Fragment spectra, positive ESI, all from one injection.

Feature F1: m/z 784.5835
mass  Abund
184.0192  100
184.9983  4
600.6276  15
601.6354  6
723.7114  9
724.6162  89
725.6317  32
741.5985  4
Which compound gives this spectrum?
Tentative composition C44H83NO8P+. This scan alone may not settle the call. Much of the strong signal is not assigned to this ion. It comes off at 56.3 min.

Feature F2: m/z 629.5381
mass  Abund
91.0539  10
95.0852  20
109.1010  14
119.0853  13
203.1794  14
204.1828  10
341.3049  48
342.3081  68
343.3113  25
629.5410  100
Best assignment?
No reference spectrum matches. No formula scored well. By mass alone: 119.0853 C9H11+, 109.1010 C8H13+, 95.0852 C7H11+, 91.0539 C7H7+. Possible markers: 91.0539 (benzyl or tropylium). It comes off at 56.7 min.

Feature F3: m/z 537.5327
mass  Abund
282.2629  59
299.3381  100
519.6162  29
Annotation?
Ion formula C34H69N2O2+; adduct and structure open. This scan alone may not settle the call. Much of the strong signal is not assigned to this ion. It comes off at 57.2 min.

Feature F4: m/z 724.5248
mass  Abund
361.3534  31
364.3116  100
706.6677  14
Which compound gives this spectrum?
Ion formula C41H75NO7P+; adduct and structure open. This scan alone may not settle the call. It comes off at 57.4 min.

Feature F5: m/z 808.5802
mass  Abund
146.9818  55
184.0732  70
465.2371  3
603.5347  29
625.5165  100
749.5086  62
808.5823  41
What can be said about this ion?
Tentative composition C44H84NNaO8P+. Likely class: Glycerophospholipids. It comes off at 57.5 min.
Peak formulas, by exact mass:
146.9818 C2H5NaO4P+
749.5086 C41H75NaO8P+
808.5823 C44H84NNaO8P+ precursor

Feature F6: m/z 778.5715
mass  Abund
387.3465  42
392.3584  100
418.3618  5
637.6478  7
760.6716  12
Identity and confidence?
Ion formula C45H81NO7P+; adduct and structure open. Likely class: Glycerophospholipids. This scan alone may not settle the call. It comes off at 58.6 min.
Peak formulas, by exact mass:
387.3465 C23H47O4+

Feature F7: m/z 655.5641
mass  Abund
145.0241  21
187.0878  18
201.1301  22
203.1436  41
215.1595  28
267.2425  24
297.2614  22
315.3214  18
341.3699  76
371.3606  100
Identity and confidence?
Ion formula C43H75O4+; adduct and structure open. This scan alone may not settle the call. Much of the strong signal is not assigned to this ion. It comes off at 58.6 min.

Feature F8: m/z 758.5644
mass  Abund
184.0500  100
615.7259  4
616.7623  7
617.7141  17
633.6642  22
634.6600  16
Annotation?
Tentative composition C42H81NO8P+. It comes off at 58.8 min.

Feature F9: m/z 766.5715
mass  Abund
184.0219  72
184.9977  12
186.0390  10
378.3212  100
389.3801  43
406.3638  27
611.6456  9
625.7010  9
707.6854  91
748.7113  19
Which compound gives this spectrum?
Ion formula C44H81NO7P+; adduct and structure open. This scan alone may not settle the call. Much of the strong signal is not assigned to this ion. It comes off at 59.1 min.

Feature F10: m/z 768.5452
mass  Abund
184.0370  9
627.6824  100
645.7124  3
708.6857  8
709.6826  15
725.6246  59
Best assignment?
Tentative composition C41H80NNaO8P+. This scan alone may not settle the call. Much of the strong signal is not assigned to this ion. It comes off at 59.2 min.

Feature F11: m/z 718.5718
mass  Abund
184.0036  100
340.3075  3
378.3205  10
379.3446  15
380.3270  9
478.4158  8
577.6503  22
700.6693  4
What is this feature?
Tentative composition C40H81NO7P+. It comes off at 59.3 min.

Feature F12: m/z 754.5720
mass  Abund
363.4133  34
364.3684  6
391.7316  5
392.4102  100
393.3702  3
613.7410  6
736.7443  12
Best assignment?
Ion formula C43H81NO7P+; adduct and structure open. This scan alone may not settle the call. Much of the strong signal is not assigned to this ion. It comes off at 59.6 min.

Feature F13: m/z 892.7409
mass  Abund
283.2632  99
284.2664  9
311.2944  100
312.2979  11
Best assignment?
[M+NH4]+ of C50H98O11; probably CCCCCCCCCCCCCCCCCC(=O)OCCOCCOCCOCCOCCOCCOCCOCCOC(=O)CCCCCCCCCCCCCCC or a near isomer. Likely class: Glycerolipids. It comes off at 59.6 min.
Peak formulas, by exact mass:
283.2632 C18H35O2+
311.2944 C20H39O2+
Structure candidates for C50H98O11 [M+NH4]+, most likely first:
CCCCCCCCCCCCCCCCCC(=O)OCCOCCOCCOCCOCCOCCOCCOCCOC(=O)CCCCCCCCCCCCCCC: 0.75
other: 0.25

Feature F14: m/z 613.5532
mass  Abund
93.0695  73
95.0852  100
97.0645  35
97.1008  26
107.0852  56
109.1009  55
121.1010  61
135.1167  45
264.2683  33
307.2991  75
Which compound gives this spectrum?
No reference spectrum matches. Ranked ion formulas (unconfirmed): C41H73O3+, score 0.71. The first would be C41H72O3 as [M+H]+. Assuming C41H73O3+: assigned ions: 307.2991 C21H39O+, 135.1167 C10H15+, 121.1010 C9H13+, 109.1009 C8H13+, 107.0852 C8H11+, 97.1008 C7H13+, 97.0645 C6H9O+, 95.0852 C7H11+, 93.0695 C7H9+. It comes off at 59.7 min.

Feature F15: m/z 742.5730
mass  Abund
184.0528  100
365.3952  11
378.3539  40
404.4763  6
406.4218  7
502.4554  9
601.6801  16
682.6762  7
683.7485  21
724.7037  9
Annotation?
A weak lead: PC O-34:3, C42H80NO7P, [M+H]+. It comes off at 60.0 min.

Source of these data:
Organism or sample type: Papio anubis
MS platform: LTQ Orbitrap Velos (Thermo Scientific)
Preparation in this study: Lipid extraction from fetal left ventricle tissue; nanoACQUITY UPLC HSS T3 reverse-phase column, positive ESI, LTQ Orbitrap Velos, m/z 200-2000.
This injection: material: fetal cardiac tissue
Study: MetaboLights MTBLS426 - GNPS Sexual dimorphism in the fetal cardiac response to maternal nutrient restriction.
